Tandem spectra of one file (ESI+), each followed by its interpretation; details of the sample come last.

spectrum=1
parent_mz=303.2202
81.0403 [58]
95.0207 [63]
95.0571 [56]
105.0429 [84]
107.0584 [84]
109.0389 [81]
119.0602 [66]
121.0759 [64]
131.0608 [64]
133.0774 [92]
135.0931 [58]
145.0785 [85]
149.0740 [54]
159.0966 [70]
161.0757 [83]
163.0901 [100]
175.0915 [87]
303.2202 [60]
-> Small ions: 131.0608 C8H7N2+. Retention 120 s.

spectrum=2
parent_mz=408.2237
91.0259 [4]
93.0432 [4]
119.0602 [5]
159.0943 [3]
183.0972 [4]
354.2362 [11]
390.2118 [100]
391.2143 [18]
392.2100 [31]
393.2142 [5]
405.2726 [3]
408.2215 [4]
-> Losses from the precursor: H2O to 390.2118. Small ions: 119.0602 C7H7N2+. Retention 58 s.

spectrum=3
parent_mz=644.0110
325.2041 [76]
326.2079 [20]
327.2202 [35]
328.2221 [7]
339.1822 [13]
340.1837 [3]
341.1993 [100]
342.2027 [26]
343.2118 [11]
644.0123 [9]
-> Reads as inorganic or metal-containing ion. This scan alone may not settle the call. (p = 0.77). Retention 5 s.

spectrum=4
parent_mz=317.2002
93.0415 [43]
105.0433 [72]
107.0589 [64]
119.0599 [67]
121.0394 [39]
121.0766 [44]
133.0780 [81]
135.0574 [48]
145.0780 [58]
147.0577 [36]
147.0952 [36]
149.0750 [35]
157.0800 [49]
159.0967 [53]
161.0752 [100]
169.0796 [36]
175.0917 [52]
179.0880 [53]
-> Small ions: 121.0766 C7H9N2+, 119.0599 C7H7N2+. Retention 26 s.

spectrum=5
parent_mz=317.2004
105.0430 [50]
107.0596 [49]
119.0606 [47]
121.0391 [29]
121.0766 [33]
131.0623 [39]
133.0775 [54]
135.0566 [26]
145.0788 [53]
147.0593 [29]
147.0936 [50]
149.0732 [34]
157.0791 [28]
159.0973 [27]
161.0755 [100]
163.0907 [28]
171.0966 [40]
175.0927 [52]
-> Small ions: 121.0766 C7H9N2+, 119.0606 C7H7N2+. Retention 58 s.

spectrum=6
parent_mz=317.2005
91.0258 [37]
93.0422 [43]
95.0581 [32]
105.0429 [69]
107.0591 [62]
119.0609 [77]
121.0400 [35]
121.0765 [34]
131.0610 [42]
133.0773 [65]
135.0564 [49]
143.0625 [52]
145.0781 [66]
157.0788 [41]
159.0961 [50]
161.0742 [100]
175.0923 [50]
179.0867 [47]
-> Small ions: 121.0765 C7H9N2+, 119.0609 C7H7N2+. Retention 178 s.

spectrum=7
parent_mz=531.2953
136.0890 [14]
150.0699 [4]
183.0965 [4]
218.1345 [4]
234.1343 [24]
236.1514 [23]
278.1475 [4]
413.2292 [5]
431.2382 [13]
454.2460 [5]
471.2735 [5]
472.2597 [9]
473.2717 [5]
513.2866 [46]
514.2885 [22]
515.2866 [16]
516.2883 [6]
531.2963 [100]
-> Losses from the precursor: C2H4O2 to 471.2735. Retention 169 s.

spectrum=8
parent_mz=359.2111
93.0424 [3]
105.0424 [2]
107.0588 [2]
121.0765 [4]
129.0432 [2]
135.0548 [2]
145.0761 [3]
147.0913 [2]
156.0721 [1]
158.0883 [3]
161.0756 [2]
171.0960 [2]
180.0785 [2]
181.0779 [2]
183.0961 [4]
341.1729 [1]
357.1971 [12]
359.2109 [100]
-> Small ions: 147.0913 C9H11N2+, 121.0765 C7H9N2+. Retention 142 s.

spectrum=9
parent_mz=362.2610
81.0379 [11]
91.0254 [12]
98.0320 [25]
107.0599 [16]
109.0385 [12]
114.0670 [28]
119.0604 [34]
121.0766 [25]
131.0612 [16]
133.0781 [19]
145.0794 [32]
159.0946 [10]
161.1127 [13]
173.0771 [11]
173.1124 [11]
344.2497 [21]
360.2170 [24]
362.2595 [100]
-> Losses from the precursor: H2O to 344.2497. Small ions: 121.0766 C7H9N2+, 119.0604 C7H7N2+, 107.0599 C6H7N2+. Retention 156 s.

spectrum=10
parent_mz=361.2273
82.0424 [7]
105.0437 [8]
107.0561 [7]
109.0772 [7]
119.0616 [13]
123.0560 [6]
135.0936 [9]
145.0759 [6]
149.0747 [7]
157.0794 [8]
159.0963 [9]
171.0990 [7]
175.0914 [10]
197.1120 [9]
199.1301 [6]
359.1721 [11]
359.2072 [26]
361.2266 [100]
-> No annotation. Retention 58 s.

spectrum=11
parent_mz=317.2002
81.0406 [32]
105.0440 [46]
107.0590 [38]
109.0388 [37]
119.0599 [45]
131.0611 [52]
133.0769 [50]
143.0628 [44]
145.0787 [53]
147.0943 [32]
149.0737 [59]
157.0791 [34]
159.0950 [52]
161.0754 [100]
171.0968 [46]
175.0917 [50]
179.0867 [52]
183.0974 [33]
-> Small ions: 119.0599 C7H7N2+. Retention 140 s.

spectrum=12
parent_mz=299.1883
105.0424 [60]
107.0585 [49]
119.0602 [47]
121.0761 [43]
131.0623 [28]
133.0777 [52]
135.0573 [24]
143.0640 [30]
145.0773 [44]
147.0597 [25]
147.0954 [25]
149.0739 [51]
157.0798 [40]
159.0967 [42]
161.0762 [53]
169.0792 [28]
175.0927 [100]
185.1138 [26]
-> Reads as inorganic or metal-containing ion. This scan alone may not settle the call. (p = 0.78). Retention 10 s.

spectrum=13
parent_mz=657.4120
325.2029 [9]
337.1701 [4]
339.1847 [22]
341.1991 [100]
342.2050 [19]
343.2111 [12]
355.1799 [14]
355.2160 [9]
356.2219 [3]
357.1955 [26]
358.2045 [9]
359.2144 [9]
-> Tentative formulas, best first: C37H57N2O8+ (score 0.23, explains 88%). Retention 132 s.

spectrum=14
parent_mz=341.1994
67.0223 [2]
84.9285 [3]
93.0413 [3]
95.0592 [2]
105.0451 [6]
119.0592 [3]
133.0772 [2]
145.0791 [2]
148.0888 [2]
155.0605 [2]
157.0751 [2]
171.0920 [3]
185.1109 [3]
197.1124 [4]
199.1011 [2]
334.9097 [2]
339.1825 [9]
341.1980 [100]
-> Small ions: 171.0920 C11H11N2+, 105.0451 C6H5N2+. Retention 2 s.

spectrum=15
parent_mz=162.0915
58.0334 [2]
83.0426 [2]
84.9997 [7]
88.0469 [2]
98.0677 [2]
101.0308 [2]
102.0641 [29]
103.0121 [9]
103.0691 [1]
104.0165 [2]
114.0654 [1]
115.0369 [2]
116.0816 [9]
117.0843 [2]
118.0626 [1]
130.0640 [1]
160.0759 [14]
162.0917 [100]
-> Tentative composition C10H12NO+. This scan alone may not settle the call. Retention 14 s.

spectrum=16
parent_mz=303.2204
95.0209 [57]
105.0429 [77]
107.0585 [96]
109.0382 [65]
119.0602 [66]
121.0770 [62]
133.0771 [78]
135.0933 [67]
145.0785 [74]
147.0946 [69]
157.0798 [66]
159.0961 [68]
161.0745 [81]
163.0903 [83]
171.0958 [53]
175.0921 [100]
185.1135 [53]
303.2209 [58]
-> Not annotated. Retention 152 s.

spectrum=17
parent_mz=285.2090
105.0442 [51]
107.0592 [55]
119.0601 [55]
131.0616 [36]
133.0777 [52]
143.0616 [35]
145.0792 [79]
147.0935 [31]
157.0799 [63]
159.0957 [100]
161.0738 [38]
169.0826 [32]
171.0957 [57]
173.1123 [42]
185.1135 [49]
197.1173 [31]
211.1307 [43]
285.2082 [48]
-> Small ions: 119.0601 C7H7N2+. Retention 172 s.

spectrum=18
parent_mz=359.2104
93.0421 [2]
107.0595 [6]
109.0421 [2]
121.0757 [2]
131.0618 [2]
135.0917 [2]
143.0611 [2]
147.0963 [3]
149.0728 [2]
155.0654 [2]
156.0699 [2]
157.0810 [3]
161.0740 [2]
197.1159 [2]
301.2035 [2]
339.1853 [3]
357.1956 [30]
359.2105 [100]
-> Small ions: 135.0917 C8H11N2+, 121.0757 C7H9N2+. Retention 172 s.

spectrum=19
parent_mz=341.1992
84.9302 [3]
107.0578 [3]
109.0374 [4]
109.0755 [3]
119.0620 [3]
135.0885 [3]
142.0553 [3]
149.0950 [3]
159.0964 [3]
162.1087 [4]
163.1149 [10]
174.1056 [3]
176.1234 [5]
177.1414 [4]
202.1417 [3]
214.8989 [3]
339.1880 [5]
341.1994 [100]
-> Small ions: 109.0755 C6H9N2+. Retention 114 s.

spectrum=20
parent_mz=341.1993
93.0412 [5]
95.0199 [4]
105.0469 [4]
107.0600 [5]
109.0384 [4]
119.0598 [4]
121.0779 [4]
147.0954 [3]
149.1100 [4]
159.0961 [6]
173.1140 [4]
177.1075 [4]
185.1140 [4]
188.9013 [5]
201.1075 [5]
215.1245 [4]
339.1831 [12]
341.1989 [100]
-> Small ions: 119.0598 C7H7N2+, 107.0600 C6H7N2+. Retention 152 s.

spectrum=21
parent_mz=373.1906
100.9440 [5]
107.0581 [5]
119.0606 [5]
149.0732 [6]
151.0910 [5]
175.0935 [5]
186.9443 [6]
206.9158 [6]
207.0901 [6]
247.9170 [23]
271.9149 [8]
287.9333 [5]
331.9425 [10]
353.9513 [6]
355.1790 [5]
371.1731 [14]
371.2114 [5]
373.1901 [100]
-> Losses from the precursor: H2O to 355.1790. Small ions: 119.0606 C7H7N2+. Retention 158 s.

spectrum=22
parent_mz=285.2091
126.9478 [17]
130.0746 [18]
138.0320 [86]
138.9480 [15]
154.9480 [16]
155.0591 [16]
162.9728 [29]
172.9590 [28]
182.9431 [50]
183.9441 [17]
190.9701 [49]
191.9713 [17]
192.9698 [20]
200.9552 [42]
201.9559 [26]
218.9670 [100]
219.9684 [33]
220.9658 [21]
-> Reads as inorganic or metal-containing ion. (p = 0.80). Retention 13 s.

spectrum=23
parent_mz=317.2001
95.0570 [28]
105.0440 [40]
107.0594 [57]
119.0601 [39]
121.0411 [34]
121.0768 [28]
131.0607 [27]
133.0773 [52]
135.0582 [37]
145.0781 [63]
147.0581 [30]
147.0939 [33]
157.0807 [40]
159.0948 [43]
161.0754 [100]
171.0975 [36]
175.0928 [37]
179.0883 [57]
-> Small ions: 131.0607 C8H7N2+, 119.0601 C7H7N2+. Retention 102 s.

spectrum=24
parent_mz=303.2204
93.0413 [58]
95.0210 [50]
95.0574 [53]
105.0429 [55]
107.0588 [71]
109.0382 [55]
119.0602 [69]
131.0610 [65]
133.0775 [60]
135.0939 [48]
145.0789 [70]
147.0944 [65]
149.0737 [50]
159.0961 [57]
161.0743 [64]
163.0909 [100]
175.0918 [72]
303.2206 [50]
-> No annotation. Retention 8 s.

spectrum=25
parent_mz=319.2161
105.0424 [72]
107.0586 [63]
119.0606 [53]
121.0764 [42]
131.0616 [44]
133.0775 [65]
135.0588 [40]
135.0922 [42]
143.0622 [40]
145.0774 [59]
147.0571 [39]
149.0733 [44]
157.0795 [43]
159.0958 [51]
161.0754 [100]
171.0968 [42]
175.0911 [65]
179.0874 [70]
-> Small ions: 135.0922 C8H11N2+, 121.0764 C7H9N2+, 119.0606 C7H7N2+. Retention 155 s.

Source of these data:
Sample origin: Sarcophyton glaucum
Acquired on: maXis
Genotype: clade F
Extract: dichloromethane-methanol (1:1)
Latitude and longitude as deposited: 7.21 N, 134.38 E
Method: C18 reverse phase, ESI positive, maXis
Material: soft coral tissue, dried
Study: Sarcophyton coral samples from Palau
